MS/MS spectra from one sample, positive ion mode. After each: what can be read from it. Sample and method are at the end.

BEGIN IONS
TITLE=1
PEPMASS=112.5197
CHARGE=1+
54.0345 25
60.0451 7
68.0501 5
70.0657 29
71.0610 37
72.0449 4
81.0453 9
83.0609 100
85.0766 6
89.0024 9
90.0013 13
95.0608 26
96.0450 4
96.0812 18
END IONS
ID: Not annotated. RT 15.3 min.

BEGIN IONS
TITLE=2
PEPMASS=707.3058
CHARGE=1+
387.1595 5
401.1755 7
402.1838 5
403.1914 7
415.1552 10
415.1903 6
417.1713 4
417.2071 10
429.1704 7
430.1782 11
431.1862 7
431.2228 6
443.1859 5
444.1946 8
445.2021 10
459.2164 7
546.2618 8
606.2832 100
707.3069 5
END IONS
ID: Tentative formulas, best first: C39H47O12+, score 0.43. RT 15.7 min.

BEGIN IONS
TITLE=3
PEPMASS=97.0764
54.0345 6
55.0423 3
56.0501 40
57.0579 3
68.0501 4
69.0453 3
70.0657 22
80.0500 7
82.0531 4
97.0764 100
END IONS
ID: Mass differences fit NH3 to 80.0500, HCN to 70.0657. By mass alone: 80.0500 C5H6N+, 70.0657 C4H8N+, 69.0453 C3H5N2+, 68.0501 C4H6N+, 56.0501 C3H6N+, 54.0345 C3H4N+. Commonly read as 70.0657 (proline immonium), though other structures fit. RT 15.8 min.

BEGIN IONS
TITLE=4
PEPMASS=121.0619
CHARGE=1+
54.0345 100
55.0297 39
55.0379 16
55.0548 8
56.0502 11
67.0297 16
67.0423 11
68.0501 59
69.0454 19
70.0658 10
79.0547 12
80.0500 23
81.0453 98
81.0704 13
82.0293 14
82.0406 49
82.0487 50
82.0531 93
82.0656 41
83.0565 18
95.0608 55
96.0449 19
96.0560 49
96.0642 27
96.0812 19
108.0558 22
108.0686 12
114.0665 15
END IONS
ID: Mass differences fit 3 H2O to 67.0297. By mass alone: 108.0558 C5H6N3+, 81.0704 C6H9+, 70.0658 C4H8N+, 69.0454 C3H5N2+, 68.0501 C4H6N+, 56.0502 C3H6N+, 55.0297 C2H3N2+, 54.0345 C3H4N+. RT 16.3 min.

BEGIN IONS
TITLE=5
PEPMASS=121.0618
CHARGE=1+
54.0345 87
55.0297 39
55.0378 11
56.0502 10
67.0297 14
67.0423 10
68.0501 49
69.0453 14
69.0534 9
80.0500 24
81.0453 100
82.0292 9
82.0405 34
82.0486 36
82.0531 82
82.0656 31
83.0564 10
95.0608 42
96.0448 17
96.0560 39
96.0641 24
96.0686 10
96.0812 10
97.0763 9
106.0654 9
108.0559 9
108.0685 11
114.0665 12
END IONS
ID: Mass differences fit 3 H2O to 67.0297. By mass alone: 108.0559 C5H6N3+, 69.0453 C3H5N2+, 68.0501 C4H6N+, 56.0502 C3H6N+, 55.0297 C2H3N2+, 54.0345 C3H4N+. RT 17.0 min.

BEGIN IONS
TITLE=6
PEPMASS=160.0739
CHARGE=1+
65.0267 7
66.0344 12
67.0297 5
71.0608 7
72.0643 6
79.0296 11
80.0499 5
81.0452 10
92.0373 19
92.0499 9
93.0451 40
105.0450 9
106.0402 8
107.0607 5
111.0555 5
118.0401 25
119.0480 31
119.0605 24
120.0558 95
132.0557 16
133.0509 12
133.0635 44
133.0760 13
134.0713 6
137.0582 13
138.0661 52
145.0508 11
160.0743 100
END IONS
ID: Mass differences fit HCN to 133.0635. By mass alone: 133.0509 C6H5N4+, 132.0557 C7H6N3+, 120.0558 C6H6N3+, 119.0605 C7H7N2+, 118.0401 C6H4N3+, 93.0451 C5H5N2+, 81.0452 C4H5N2+, 66.0344 C4H4N+. RT 17.9 min.

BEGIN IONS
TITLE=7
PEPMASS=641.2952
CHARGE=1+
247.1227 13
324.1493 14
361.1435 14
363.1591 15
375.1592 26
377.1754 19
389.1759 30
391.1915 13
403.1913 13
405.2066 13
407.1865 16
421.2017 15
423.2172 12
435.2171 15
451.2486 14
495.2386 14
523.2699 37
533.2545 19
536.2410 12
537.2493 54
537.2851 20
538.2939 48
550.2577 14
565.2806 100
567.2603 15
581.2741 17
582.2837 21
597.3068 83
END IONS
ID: Tentative formulas, best first: C35H45O11+, score 0.70. The first would be C35H44O11 as [M+H]+. Mass differences fit CO2 to 597.3068, C6H10O4 to 495.2386. RT 18.1 min.

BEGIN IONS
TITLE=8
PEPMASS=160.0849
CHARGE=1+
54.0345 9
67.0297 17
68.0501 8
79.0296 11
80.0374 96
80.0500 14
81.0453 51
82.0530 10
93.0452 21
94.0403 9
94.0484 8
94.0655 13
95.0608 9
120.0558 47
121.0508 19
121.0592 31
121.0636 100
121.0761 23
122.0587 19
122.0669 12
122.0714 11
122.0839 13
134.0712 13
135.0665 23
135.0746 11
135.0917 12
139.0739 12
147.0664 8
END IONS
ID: By mass alone: 122.0714 C6H8N3+, 121.0761 C7H9N2+, 94.0655 C6H8N+, 93.0452 C5H5N2+, 81.0453 C4H5N2+, 80.0500 C5H6N+, 79.0296 C4H3N2+, 67.0297 C3H3N2+. RT 20.1 min.

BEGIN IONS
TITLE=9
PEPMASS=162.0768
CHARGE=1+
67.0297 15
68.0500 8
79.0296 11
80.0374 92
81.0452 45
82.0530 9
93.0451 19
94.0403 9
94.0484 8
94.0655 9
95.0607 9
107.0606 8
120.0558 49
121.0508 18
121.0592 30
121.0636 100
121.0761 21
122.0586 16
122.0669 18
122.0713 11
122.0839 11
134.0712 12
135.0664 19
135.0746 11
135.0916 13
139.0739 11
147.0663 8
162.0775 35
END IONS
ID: Main product ions: 135.0664 C6H7N4+, 120.0558 C6H6N3+, 81.0452 C4H5N2+. Best ion formula, uncertain: C7H8N5+. RT 20.2 min.

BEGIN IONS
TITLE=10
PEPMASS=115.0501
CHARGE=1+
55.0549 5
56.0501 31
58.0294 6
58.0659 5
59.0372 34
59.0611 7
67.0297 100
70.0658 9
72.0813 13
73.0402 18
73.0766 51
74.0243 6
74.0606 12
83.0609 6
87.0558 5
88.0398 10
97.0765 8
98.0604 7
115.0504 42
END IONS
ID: Assigned ions: 73.0402 C2H5N2O+, 67.0297 C3H3N2+, 56.0501 C3H6N+. Best ion formula, uncertain: C4H7N2O2+. RT 21.0 min.

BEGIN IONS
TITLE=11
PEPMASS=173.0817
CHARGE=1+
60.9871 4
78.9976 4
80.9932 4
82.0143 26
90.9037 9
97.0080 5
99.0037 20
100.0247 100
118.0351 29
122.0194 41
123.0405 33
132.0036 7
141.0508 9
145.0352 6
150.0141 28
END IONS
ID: Composition C9H9N4+; not identified further. A better scan would help confirm this. Much of the strong signal is not assigned to this ion. RT 22.1 min.

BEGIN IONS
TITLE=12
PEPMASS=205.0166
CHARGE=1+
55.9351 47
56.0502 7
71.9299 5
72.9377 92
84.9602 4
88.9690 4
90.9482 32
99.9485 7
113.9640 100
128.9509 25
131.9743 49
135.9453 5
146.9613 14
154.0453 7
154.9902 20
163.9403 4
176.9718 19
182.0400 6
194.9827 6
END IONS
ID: Likely inorganic or metal-containing ion. RT 22.2 min.

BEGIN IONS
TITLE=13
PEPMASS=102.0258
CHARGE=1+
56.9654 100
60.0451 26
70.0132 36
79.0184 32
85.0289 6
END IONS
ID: Unknown. RT 22.6 min.

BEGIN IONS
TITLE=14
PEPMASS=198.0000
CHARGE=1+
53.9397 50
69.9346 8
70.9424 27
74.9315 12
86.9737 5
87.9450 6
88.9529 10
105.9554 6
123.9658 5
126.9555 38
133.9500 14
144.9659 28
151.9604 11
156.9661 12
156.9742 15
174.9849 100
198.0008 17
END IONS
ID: Likely inorganic or metal-containing ion. RT 23.2 min.

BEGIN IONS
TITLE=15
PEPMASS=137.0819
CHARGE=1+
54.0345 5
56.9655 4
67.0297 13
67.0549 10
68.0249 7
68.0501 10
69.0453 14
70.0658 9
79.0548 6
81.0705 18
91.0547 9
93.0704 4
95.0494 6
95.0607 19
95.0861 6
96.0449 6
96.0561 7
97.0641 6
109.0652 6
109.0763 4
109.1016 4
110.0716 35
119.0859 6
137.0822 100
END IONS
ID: Fragment formulas: 110.0716 C5H8N3+, 95.0607 C5H7N2+, 69.0453 C3H5N2+, 67.0297 C3H3N2+. Ion C6H9N4+, likely [M+H]+ of C6H8N4; structure open. RT 23.7 min.
Chance of each structure for C6H8N4 [M+H]+: 3-(2-cyanoethyldiazenyl)propanenitrile, N#CCCN=NCCC#N: 36% | piperazine-1,4-dicarbonitrile, N#CN1CCN(C#N)CC1: 4% | 5,6-dimethylpyrazine-2,3-diimine, CC1=NC(=N)C(=N)N=C1C: 3% | none of these: 57%

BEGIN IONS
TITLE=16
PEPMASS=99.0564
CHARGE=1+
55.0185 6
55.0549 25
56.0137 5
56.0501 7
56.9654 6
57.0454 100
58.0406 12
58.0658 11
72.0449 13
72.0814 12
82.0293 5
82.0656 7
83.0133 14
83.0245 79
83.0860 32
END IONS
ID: Mass differences fit HCN to 72.0449, C2H2O to 57.0454. By mass alone: 83.0245 C3H3N2O+, 82.0293 C4H4NO+, 72.0449 C3H6NO+, 57.0454 C2H5N2+, 56.0501 C3H6N+, 55.0549 C4H7+, 55.0185 C3H3O+. RT 24.8 min.

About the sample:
Source: Arabidopsis thaliana
Acquired on: Q Exactive
Preparation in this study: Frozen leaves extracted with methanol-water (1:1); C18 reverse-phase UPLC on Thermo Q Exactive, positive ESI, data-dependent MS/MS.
This injection: genotype: sulfotransferase 2a mutant; setting: far-red enriched light; extract: methanol-water (1:1); method: C18 reverse phase, positive ESI, Q Exactive; material: leaves; treatment: wounding; time: 3 h after wounding
Project: Athaliana WT mutant 0-6h positive mode
